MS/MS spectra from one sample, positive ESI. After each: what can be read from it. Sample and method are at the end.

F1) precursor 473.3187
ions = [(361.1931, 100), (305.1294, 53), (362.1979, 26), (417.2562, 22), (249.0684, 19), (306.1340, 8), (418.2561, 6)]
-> Ion C29H46O3P+, likely [M+H]+ of C29H45O3P; structure open. RT = 584 s

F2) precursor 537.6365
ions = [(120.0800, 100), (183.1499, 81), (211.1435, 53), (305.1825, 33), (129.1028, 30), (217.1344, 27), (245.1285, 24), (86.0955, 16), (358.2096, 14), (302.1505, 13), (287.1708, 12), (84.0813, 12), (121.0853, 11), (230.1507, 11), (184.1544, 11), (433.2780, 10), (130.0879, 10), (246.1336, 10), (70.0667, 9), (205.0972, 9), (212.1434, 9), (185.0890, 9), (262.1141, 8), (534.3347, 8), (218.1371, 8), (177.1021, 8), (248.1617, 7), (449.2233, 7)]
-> Small ions: 120.0800 C8H10N+. Commonly read as 120.0800 (phenylalanine immonium), though other structures fit. RT = 273 s

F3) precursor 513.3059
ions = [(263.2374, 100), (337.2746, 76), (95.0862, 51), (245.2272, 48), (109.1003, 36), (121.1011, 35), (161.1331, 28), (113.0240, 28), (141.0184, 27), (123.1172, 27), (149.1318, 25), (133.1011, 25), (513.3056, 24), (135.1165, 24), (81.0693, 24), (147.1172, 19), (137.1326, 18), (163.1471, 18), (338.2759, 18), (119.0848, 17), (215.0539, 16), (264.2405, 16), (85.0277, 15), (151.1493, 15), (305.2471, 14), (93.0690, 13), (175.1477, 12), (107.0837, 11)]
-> Composition C27H45O9+; not identified further. Estimated probability 0.93. RT = 430 s.
Peak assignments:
  81.0693: C6H9+
  85.0277: C4H5O2+
  93.0690: C7H9+
  95.0862: C7H11+
  109.1003: C8H13+
  119.0848: C9H11+
  121.1011: C9H13+
  123.1172: C9H15+
  133.1011: C10H13+
  135.1165: C10H15+
  137.1326: C10H17+
  141.0184: C6H5O4+
  147.1172: C11H15+
  149.1318: C11H17+
  163.1471: C12H19+
  175.1477: C13H19+
  215.0539: C9H11O6+
  305.2471: C20H33O2+
  513.3056: C27H45O9+ (precursor)

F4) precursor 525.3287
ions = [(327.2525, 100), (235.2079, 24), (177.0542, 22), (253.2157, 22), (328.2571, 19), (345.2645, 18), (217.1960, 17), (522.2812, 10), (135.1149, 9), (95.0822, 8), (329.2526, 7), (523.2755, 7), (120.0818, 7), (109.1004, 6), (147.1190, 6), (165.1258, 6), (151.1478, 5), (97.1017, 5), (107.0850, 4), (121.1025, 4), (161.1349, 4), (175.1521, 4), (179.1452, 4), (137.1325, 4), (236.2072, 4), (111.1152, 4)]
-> Mass differences fit C6H12O6 to 345.2645. Small ions: 151.1478 C11H19+, 109.1004 C8H13+. RT = 273 s

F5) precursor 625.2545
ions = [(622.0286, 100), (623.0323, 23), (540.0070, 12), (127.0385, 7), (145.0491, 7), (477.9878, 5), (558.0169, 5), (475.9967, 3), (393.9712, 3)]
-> Tentative composition C36H37N2O8+. Much of the strong signal is not assigned to this ion. RT = 284 s

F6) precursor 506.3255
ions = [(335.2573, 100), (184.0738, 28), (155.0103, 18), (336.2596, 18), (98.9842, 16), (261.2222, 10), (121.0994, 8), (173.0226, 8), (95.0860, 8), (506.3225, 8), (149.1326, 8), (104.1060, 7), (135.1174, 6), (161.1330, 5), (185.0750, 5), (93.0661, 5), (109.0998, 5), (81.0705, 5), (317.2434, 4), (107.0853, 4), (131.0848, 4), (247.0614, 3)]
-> Tentative composition C25H49NO7P+. Likely class: Glycerophospholipids. Estimated probability 0.85. RT = 390 s.
Peak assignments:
  81.0705: C6H9+
  95.0860: C7H11+
  98.9842: H4O4P+
  104.1060: C5H14NO+
  149.1326: C11H17+
  155.0103: C3H8O5P+
  335.2573: C21H35O3+
  506.3225: C25H49NO7P+ (precursor)

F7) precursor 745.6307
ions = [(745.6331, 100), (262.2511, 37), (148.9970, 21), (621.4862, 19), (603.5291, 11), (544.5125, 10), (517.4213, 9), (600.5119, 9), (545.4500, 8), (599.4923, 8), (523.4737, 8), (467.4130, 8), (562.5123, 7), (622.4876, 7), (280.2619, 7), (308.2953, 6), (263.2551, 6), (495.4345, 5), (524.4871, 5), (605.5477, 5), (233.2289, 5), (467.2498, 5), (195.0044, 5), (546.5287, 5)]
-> Tentative composition C45H86NaO6+. A better scan would help confirm this. RT = 628 s

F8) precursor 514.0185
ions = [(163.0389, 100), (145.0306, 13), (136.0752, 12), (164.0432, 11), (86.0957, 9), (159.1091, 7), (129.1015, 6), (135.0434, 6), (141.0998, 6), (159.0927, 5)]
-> Small ions: 136.0752 C8H10NO+, 129.1015 C6H13N2O+, 86.0957 C5H12N+. RT = 235 s

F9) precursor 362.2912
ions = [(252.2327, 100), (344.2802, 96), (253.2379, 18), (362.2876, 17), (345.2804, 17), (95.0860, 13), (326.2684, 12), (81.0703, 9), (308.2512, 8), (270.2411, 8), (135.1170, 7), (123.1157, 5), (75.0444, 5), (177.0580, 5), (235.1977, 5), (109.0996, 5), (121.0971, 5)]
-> Ion C19H40NO5+, likely [M+H]+ of C19H39NO5; structure open. RT = 252 s

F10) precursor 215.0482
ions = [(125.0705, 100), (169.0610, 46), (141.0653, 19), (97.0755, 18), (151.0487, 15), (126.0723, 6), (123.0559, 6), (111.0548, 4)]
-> Tentative composition C8H11N2O3S+. Estimated probability 0.80. RT = 33 s.
Peak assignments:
  97.0755: C5H9N2+
  123.0559: C6H7N2O+ (loss of C2H4O2S)
  125.0705: C6H9N2O+ (loss of C2H2O2S)
  141.0653: C6H9N2O2+ (loss of C2H2OS)
  169.0610: C7H9N2O3+ (loss of CH2S)

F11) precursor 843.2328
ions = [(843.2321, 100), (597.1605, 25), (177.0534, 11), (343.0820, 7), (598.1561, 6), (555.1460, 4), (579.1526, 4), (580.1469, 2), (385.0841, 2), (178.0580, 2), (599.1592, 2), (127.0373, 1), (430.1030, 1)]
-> Tentatively COc1cc(C=CC(=O)OCC2OC(COC(C)=O)(OC3OC(COC(C)=O)C(O)C(O)C3OC(C)=O)C(OC(=O)C=Cc3ccc(O)c(OC)c3)C2O)ccc1O or a related isomer (C38H44O20, [M+Na]+). Likely class: Carboxylic acids and derivatives. Estimated probability 0.53. RT = 312 s.
Candidates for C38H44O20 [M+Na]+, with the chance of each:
  COc1cc(C=CC(=O)OCC2OC(COC(C)=O)(OC3OC(COC(C)=O)C(O)C(O)C3OC(C)=O)C(OC(=O)C=Cc3ccc(O)c(OC)c3)C2O)ccc1O (0.08)
  COc1cc(C=CC(=O)OCC2OC(CO)(OC3OC(COC(C)=O)C(O)C(O)C3OC(C)=O)C(OC(=O)C=Cc3ccc(O)c(OC)c3)C2OC(C)=O)ccc1O (in silico) (0.06)
  COc1cc(C=CC(=O)OCC2OC(CO)(OC3OC(COC(C)=O)C(O)C(OC(C)=O)C3O)C(OC(=O)C=Cc3ccc(O)c(OC)c3)C2OC(C)=O)ccc1O (in silico) (0.03)
  other (0.83)
Peak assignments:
  177.0534: C10H9O3+
  843.2321: C38H44NaO20+ (precursor)

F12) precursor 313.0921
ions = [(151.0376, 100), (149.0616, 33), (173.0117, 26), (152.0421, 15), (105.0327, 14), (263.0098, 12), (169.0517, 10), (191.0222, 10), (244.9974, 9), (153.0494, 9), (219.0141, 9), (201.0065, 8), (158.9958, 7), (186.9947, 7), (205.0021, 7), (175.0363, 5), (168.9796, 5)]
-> Tentative composition C14H17O8+. A better scan would help confirm this. Estimated probability 0.89. RT = 35 s.
Peak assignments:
  105.0327: C7H5O+
  151.0376: C8H7O3+

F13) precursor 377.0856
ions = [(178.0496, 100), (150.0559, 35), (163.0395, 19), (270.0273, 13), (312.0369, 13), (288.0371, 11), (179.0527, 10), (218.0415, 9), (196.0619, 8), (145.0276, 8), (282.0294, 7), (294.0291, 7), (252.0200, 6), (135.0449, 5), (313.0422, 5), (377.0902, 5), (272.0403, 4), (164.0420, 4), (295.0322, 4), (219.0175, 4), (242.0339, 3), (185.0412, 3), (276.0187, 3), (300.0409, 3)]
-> Tentative composition C16H18NaO9+. A better scan would help confirm this. Much of the strong signal is not assigned to this ion. RT = 179 s

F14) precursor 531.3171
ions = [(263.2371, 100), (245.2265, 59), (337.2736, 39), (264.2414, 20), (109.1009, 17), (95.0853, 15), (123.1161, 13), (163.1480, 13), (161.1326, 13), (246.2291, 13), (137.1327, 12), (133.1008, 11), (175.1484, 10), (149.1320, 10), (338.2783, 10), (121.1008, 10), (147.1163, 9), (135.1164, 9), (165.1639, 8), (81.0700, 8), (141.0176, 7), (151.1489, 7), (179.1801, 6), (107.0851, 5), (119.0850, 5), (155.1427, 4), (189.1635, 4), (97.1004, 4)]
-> Ion C27H47O10+, likely [M+H]+ of C27H46O10; structure open. Estimated probability 0.83. RT = 430 s.
Candidates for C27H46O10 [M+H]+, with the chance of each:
  CCCCCC=CCC=CCCCCCCCC(=O)OCC(O)COC1OC(C(=O)O)C(O)C(O)C1O (0.26)
  other (0.74)
Peak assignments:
  81.0700: C6H9+
  95.0853: C7H11+
  107.0851: C8H11+
  109.1009: C8H13+
  119.0850: C9H11+
  121.1008: C9H13+
  123.1161: C9H15+
  133.1008: C10H13+
  135.1164: C10H15+
  137.1327: C10H17+
  141.0176: C6H5O4+
  147.1163: C11H15+
  149.1320: C11H17+
  155.1427: C10H19O+
  161.1326: C12H17+
  163.1480: C12H19+
  165.1639: C12H21+
  175.1484: C13H19+
  189.1635: C14H21+
  245.2265: C18H29+
  263.2371: C18H31O+
  337.2736: C21H37O3+

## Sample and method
Source given for the study: food metagenome
Mass spectrometer: maXis
This injection: method: C18 RP-UHPLC, Bruker maXis Impact Q-TOF, positive mode LC-MS/MS; material: food and beverage; extract: ethanol
Study: Global Foodomics dataset 3500
Repository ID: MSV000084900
